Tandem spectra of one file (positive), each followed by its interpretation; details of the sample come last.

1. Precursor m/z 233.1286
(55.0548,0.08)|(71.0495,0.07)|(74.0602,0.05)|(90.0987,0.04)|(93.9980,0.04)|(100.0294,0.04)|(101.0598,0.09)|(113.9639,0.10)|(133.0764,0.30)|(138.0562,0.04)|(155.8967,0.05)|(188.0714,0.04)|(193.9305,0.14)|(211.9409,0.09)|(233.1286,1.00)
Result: Mass differences fit C2H7N to 188.0714. Assigned ions: 133.0764 C8H9N2+, 101.0598 C5H9O2+. Tentative composition C13H17N2O2+. Elutes at 1.0 min.

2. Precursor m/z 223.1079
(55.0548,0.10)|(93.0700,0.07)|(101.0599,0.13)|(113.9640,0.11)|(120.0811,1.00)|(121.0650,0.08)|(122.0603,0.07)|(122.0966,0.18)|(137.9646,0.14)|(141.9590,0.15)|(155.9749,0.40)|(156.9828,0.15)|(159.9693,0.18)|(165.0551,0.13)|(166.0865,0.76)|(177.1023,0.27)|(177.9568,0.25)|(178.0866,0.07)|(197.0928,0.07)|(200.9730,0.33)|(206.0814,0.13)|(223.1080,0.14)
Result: Mass differences fit NH3 to 206.0814, CH2O2 to 177.1023. Likely Glycyl-phenylalanine, NCC(=O)NC(Cc1ccccc1)C(=O)O or a close isomer (C11H14N2O3, [M+H]+). Likely class: Carboxylic acids and derivatives. Elutes at 0.9 min.
Structure candidates for C11H14N2O3 [M+H]+, most likely first: Glycyl-phenylalanine, NCC(=O)NC(Cc1ccccc1)C(=O)O (0.84); not listed (0.16)

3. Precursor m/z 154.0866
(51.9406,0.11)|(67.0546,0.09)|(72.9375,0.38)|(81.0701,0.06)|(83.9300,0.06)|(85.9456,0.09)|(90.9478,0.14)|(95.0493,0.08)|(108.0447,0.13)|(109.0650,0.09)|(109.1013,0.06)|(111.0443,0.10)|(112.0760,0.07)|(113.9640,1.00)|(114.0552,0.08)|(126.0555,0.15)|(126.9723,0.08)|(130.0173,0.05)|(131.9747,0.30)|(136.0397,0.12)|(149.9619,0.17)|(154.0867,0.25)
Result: Mass differences fit C2H4 to 126.0555, C2H6O to 108.0447. Tentative composition C8H12NO2+. This ion alone may not settle the call. Some main peaks are unassigned, so the spectrum may be mixed. Elutes at 0.9 min.

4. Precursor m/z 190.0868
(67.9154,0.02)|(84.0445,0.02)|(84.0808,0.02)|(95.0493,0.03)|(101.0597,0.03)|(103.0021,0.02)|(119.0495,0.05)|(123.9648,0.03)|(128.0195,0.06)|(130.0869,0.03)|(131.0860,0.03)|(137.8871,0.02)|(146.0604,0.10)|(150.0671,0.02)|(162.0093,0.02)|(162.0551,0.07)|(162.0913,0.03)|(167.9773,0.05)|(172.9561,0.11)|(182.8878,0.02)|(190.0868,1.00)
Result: Mass differences fit CO to 162.0913, C2H4 to 162.0551. Tentative composition C11H12NO2+. This scan alone may not settle the call. Elutes at 0.9 min.

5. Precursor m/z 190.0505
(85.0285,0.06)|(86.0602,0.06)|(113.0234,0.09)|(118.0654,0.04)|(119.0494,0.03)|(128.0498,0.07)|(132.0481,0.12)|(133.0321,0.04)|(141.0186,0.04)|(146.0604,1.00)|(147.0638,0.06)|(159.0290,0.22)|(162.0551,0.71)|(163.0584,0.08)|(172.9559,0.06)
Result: Mass differences fit CO to 162.0551, CO2 to 146.0604. Fragments: 162.0551 C9H8NO2+, 146.0604 C9H8NO+, 128.0498 C9H6N+, 113.0234 C5H5O3+, 85.0285 C4H5O2+. C10H8NO3+; most likely C10H7NO3 as [M+H]+. No structure assigned. Elutes at 0.8 min.

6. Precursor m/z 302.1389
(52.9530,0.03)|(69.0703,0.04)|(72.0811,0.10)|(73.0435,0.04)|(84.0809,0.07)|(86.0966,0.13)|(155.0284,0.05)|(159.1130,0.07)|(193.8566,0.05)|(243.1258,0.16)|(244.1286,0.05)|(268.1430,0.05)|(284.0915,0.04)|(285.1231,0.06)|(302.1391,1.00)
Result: Tentative composition C17H20NO4+. Elutes at 0.9 min.

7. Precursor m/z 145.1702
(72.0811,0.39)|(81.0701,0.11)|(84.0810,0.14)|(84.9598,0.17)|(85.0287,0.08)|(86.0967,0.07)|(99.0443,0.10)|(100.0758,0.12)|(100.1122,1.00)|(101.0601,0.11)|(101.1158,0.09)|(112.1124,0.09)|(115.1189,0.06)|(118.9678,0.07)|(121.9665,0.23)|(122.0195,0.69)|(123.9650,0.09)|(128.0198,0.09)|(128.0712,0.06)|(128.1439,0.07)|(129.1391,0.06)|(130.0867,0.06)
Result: Mass differences fit C2H7N to 100.1122. C8H21N2+; most likely C8H20N2 as [M+H]+. No structure assigned. Some main peaks are unassigned, so the spectrum may be mixed. Elutes at 0.9 min.

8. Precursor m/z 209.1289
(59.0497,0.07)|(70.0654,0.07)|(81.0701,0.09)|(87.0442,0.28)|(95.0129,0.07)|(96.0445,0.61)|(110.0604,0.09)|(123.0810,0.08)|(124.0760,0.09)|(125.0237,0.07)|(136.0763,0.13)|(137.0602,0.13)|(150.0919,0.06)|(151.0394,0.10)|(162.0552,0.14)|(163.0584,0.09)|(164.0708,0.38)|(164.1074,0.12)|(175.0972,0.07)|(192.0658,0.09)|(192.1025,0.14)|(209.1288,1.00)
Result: Mass differences fit NH3 to 192.1025, CH3NO to 164.1074, C2H7N to 164.0708. Peaks explained: 192.1025 C11H14NO2+, 164.0708 C9H10NO2+, 96.0445 C5H6NO+, 87.0442 C4H7O2+. Tentative composition C11H17N2O2+. Elutes at 0.9 min.

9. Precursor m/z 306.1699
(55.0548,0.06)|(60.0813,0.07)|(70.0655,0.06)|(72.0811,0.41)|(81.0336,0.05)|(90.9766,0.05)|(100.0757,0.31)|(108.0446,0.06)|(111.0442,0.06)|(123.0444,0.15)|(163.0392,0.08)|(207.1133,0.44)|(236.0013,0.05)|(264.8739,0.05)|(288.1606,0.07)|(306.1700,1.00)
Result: Mass differences fit H2O to 288.1606. Tentative composition C17H24NO4+. This scan alone may not settle the call. Elutes at 0.8 min.

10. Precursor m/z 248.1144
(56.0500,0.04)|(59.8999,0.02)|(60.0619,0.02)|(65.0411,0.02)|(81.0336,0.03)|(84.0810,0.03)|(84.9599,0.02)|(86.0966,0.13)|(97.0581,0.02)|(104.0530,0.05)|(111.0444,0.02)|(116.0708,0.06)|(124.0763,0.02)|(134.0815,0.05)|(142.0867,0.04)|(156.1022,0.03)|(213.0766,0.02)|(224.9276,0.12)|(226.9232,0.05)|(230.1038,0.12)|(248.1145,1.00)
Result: Mass differences fit H2O to 230.1038, H2O + NH3 to 213.0766. Main product ions: 230.1038 C11H12N5O+, 142.0867 C7H12NO2+, 116.0708 C5H10NO2+, 84.0810 C5H10N+, 81.0336 C5H5O+, 56.0500 C3H6N+. C11H14N5O2+; most likely C11H13N5O2 as [M+H]+. No structure assigned. Elutes at 0.8 min.

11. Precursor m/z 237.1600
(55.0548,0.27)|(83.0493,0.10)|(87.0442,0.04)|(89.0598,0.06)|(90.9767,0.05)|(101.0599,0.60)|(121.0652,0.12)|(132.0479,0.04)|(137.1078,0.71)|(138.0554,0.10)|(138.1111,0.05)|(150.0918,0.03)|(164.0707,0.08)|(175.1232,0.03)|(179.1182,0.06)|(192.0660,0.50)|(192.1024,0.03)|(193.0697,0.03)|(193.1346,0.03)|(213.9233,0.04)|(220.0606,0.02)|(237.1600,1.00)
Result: Tentative composition C13H21N2O2+. Elutes at 0.8 min.

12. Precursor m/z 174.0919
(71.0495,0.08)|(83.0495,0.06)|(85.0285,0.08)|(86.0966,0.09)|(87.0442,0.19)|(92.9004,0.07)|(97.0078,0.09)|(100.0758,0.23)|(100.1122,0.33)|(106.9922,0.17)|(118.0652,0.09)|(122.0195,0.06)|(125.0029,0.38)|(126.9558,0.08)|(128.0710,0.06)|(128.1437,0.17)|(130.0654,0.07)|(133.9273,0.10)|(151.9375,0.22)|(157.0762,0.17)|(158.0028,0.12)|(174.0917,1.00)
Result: By mass alone: 130.0654 C9H8N+, 118.0652 C8H8N+, 100.1122 C6H14N+. No confident formula. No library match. Elutes at 0.9 min.

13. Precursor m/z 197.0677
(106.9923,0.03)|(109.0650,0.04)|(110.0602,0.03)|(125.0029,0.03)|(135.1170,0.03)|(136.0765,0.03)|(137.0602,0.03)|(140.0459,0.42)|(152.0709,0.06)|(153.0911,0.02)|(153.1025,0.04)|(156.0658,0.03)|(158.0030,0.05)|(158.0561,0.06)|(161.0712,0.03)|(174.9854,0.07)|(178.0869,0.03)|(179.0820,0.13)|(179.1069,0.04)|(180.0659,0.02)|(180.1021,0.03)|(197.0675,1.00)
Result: Main product ions: 158.0561 C5H8N3O3+, 140.0459 C5H6N3O2+, 110.0602 C6H8NO+. C7H9N4O3+; most likely C7H8N4O3 as [M+H]+. No structure assigned. Elutes at 0.9 min.
Structure candidates for C7H8N4O3 [M+H]+, most likely first: 1,7-dimethyluric acid, Cn1c(=O)[nH]c2[nH]c(=O)n(C)c2c1=O (0.35); 1,3-dimethyluric acid, Cn1c(=O)c2[nH]c(=O)[nH]c2n(C)c1=O (0.05); 1,9-dimethyluric acid, Cn1c(=O)[nH]c2c([nH]c(=O)n2C)c1=O (0.04); not listed (0.56)

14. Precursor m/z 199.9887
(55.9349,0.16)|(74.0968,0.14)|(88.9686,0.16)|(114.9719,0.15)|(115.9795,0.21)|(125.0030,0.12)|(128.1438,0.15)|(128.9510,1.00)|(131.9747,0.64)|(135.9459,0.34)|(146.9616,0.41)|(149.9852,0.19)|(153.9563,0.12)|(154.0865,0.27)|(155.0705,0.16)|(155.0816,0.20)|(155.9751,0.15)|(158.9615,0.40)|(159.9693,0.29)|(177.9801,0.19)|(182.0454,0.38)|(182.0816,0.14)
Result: Likely inorganic or metal-containing ion. Elutes at 0.8 min.

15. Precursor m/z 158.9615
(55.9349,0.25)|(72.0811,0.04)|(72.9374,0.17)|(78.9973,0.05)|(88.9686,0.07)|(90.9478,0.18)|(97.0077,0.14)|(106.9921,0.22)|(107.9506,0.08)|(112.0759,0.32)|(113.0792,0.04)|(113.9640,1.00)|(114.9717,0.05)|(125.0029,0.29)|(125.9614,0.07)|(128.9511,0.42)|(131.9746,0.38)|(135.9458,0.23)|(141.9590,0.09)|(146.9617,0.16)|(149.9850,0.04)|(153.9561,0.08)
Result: Likely inorganic or metal-containing ion. Elutes at 0.8 min.

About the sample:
Organism or sample type: Homo sapiens
MS platform: Q Exactive
Preparation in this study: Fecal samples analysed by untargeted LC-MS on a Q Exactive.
Clinical group: inflammatory bowel disease
Material: feces
Title: IBD Stool Samples Metabolomics
Tags: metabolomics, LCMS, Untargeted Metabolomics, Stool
